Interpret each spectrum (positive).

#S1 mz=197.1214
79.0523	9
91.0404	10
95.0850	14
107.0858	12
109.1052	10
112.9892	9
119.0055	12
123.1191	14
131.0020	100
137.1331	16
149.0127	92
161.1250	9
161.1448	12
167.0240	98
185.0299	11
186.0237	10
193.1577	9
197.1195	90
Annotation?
Neutral losses: HCl to 161.1448. By mass alone: 123.1191 C9H15+. tR 553 s.

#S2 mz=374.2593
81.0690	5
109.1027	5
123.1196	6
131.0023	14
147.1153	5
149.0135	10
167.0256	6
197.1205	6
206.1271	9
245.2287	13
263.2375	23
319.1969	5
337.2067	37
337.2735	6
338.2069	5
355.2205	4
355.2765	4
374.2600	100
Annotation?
By mass alone: 109.1027 C8H13+. tR 554 s.

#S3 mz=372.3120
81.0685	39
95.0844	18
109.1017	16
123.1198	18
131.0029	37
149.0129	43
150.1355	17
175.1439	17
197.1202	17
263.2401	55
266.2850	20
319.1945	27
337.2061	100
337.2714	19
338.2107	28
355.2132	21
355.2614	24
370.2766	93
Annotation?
Ion formula C21H42NO4+; adduct and structure open. Some main peaks are unassigned, so the spectrum may be mixed. tR 554 s.

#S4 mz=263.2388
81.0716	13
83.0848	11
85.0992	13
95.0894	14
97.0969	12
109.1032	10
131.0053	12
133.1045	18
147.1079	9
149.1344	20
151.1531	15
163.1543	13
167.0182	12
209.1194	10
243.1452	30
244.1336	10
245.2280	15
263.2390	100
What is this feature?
Ion formula C18H31O+; adduct and structure open. This scan alone may not settle the call. tR 555 s.

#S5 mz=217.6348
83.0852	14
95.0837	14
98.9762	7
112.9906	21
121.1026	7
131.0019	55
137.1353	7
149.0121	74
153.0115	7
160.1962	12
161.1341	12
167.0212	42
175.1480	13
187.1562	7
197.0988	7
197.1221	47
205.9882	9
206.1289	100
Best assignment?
Unassigned. tR 556 s.

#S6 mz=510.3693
142.0275	100
161.1342	5	C12H17+
341.3024	5
369.3479	44
370.3547	12
492.3452	7
What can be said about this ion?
Likely CC(C)CCCC(C)C1CCC2C3CC=C4CC(OP(=O)(O)OCCN)CCC4(C)C3CCC12C or a close isomer (C29H52NO4P, [M+H]+). Likely class: Steroids and steroid derivatives. tR 558 s.
Candidates for C29H52NO4P [M+H]+, with the chance of each: 35% CC(C)CCCC(C)C1CCC2C3CC=C4CC(OP(=O)(O)OCCN)CCC4(C)C3CCC12C | 65% none of these

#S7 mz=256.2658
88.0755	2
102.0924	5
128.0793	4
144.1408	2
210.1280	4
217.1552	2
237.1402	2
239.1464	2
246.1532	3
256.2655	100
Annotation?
Tentative composition C16H34NO+. This scan alone may not settle the call. tR 565 s.

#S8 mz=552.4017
104.1054	15
124.9999	6	C2H6O4P+
184.0746	62
185.0764	6
340.3250	3	C21H42NO2+
369.3401	5
534.3926	4	C28H57NO6P+ loss of H2O
552.4022	100	C28H59NO7P+ precursor
Identity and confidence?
Ion C28H59NO7P+, likely [M+H]+ of C28H58NO7P; structure open. Likely class: Glycerophospholipids. tR 567 s.

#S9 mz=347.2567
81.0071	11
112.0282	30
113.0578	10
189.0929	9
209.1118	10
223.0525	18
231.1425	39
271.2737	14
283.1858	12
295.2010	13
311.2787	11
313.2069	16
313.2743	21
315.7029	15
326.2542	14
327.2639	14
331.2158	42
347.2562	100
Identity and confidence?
Tentative composition C22H35O3+. This scan alone may not settle the call. Some main peaks are unassigned, so the spectrum may be mixed. tR 567 s.

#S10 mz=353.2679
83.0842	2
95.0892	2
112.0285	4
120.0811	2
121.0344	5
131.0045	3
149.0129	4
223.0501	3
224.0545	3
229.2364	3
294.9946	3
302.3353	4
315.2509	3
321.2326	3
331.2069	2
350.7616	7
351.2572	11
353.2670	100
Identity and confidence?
By mass alone: 83.0842 C6H11+. tR 569 s.

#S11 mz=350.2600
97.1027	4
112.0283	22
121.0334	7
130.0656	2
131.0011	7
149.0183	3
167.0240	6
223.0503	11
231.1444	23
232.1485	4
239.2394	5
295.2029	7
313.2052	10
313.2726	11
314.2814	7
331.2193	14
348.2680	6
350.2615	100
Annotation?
Neutral losses: HCl to 314.2814. By mass alone: 97.1027 C7H13+. tR 572 s.

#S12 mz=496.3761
75.0423	2
85.1009	3	C6H13+
98.9828	3	H4O4P+
142.0267	4	C2H9NO4P+
155.0107	5	C3H8O5P+
173.0201	2	C3H10O6P+
184.0744	3
322.3459	4	C22H44N+
355.3487	2
435.3157	2
453.2608	1
453.3329	23	C23H50O6P+ loss of C2H5N
454.3398	4
478.3665	13	C25H53NO5P+ loss of H2O
479.3667	3
480.3702	1
494.3590	11
496.3753	100	C25H55NO6P+ precursor
What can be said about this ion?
Tentatively the lipid LPE O-20:0 (C25H54NO6P, [M+H]+). tR 575 s.

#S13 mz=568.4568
123.1198	11
311.2943	24	C20H39O2+
312.3031	6
328.3238	5	C20H42NO2+
368.3560	64	C23H46NO2+
369.3564	19
548.3837	3
565.2725	10
566.4555	4
568.4590	100	C33H62NO6+ precursor
What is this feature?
Ion C33H62NO6+, likely [M+H]+ of C33H61NO6; structure open. tR 577 s.
Candidates for C33H61NO6 [M+H]+, with the chance of each: 21% CCCCCCCCCCCCCCCCCC(=O)OCCN1C(C)(C)CC(OC(=O)CCC(=O)O)CC1(C)C (in silico) | 79% none of these

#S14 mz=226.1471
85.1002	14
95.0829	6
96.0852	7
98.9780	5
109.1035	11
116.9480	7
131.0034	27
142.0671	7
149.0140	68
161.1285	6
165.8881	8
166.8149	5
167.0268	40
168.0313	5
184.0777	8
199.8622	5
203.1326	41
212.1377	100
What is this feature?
By mass alone: 109.1035 C8H13+. tR 577 s.

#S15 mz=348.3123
83.0832	22
112.0261	12
123.1164	10	C9H15+
130.9993	11
149.0122	15
221.2287	9	C16H29+
223.0499	13
231.1412	11
239.2370	42	C16H31O+
240.2391	15
295.1965	10
313.2068	24
313.2740	100	C19H37O3+ loss of H2O + NH3
314.2809	18
331.2169	45
331.2881	63	C19H39O4+ loss of NH3
332.2212	16
332.2878	18
What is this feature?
Likely the lipid MG 16:0 (C19H38O4, [M+NH4]+). tR 580 s.

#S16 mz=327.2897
81.0689	41	C6H9+
83.0830	19
95.0855	41	C7H11+
97.1023	23	C7H13+
109.1021	41	C8H13+
111.1174	44	C8H15+
121.1008	25	C9H13+
135.1165	21	C10H15+
149.1317	35	C11H17+
161.1354	18
175.1496	39	C13H19+
189.1620	27
245.2220	36
263.2392	100	C18H31O+ loss of C2H8O2
281.2579	43
282.2530	31
309.2797	24	C20H37O2+ loss of H2O
327.2895	50	C20H39O3+ precursor
Identity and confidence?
Tentatively the lipid FA 18:1;O ethyl ester (C20H38O3, [M+H]+). tR 580 s.

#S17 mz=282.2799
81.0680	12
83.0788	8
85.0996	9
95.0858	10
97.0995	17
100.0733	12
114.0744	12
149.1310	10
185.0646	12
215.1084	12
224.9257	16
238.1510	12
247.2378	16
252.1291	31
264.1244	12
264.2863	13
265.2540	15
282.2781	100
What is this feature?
Tentative composition C18H36NO+. Some main peaks are unassigned, so the spectrum may be mixed. tR 582 s.

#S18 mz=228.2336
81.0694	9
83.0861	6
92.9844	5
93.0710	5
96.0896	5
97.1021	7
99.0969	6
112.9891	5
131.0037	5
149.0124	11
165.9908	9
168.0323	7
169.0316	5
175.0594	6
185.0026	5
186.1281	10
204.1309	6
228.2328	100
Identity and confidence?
Tentative composition C14H30NO+. This scan alone may not settle the call. tR 585 s.

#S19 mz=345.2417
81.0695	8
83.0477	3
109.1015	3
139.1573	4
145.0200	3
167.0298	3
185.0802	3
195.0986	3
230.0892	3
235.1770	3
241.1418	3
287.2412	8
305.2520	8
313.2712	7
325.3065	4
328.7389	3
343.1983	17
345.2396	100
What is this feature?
Tentative composition C22H33O3+. This scan alone may not settle the call. tR 588 s.

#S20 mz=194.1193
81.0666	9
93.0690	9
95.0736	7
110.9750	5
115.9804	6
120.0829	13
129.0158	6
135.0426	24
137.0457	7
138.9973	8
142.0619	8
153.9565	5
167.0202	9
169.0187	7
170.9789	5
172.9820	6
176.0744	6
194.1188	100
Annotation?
Ion formula C11H16NO2+; adduct and structure open. This scan alone may not settle the call. tR 588 s.

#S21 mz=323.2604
95.0478	11	C6H7O+
111.1192	11
123.1162	13	C9H15+
125.1378	11
135.1190	14	C10H15+
147.1219	18
151.1149	26
152.1093	11
163.1113	13	C11H15O+
171.1176	11	C13H15+
217.2032	11
245.2324	18
259.2095	18	C18H27O+ loss of C2H8O2
277.2178	100	C18H29O2+ loss of C2H6O
278.1585	12
278.2235	42
281.2480	15	C18H33O2+ loss of C2H2O
321.2394	37
Annotation?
Tentative composition C20H35O3+. tR 589 s.
Candidates for C20H34O3 [M+H]+, with the chance of each: 32% ethyl (8Z)-17-oxocycloheptadec-8-ene-1-carboxylate, CCOC(=O)C1CCCCCCC=CCCCCCCCC1=O | 3% CCCCCCC1OCC2(COC(C)=O)C(C)C=C(C)C1C2C | 65% none of these

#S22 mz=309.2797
81.0700	49	C6H9+
83.0840	37	C6H11+
95.0859	19	C7H11+
97.1009	34	C7H13+
107.0863	20	C8H11+
109.0993	36
121.0997	41	C9H13+
133.1017	30	C10H13+
137.0985	35
137.1362	19
147.1169	19	C11H15+
157.1225	19	C9H17O2+
163.1460	23
245.2290	80	C18H29+ loss of C2H8O2
246.2332	21
263.2371	100	C18H31O+ loss of C2H6O
264.2408	57
309.2769	76	C20H37O2+ precursor
What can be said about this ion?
Tentatively the lipid FA 18:2 ethyl ester (C20H36O2, [M+H]+). tR 592 s.

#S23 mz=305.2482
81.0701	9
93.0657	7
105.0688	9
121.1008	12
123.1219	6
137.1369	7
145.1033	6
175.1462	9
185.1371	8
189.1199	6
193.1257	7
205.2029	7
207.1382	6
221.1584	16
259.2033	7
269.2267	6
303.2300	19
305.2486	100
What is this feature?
Ion formula C20H33O2+; adduct and structure open. tR 592 s.

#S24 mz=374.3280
81.0690	6	C6H9+
95.0850	5	C7H11+
109.1007	5	C8H13+
121.1023	8	C9H13+
149.1331	6	C11H17+
247.2445	14	C18H31+
265.2536	44	C18H33O+
266.2593	7
268.3026	19	C18H38N+
269.3091	7
283.2630	10	C18H35O2+ loss of C3H9NO2
326.2921	6
339.2209	6
339.2900	21	C21H39O3+ loss of H2O + NH3
355.2669	6
357.3010	29	C21H41O4+ loss of NH3
358.3045	5
372.2947	100
Which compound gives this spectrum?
Ion formula C21H44NO4+; adduct and structure open. Likely class: Glycerolipids. tR 594 s.

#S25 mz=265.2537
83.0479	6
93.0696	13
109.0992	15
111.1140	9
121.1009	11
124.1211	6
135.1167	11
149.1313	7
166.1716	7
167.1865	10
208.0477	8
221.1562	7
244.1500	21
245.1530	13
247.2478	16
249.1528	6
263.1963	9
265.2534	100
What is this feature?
Tentative composition C18H33O+. Possibly formed in the source. tR 595 s.

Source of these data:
Sample origin: Mus musculus
Instrument: maXis
Extract: ethanol-water (9:1)
Health: SI, NASH, obese
Time: 11 months
Strain: C57Bl/6
Treatment: high-fat diet
Material: feces
Method: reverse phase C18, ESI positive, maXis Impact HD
Antibiotics: none
Dataset: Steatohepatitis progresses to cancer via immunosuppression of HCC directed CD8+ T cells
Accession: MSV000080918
